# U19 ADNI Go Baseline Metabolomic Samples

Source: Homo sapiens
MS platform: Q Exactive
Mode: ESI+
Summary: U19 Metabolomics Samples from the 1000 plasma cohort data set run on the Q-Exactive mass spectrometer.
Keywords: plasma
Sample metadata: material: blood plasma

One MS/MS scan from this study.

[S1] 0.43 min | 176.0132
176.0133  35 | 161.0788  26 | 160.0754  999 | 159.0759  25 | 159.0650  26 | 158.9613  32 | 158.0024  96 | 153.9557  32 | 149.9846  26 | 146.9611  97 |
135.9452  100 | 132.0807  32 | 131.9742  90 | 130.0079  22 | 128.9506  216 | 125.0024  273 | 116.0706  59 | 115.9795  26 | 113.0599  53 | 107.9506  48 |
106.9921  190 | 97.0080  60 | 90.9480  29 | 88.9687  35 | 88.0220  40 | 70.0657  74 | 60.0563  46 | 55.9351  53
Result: Likely inorganic or metal-containing ion. A better scan would help confirm this. Estimated probability 0.78.
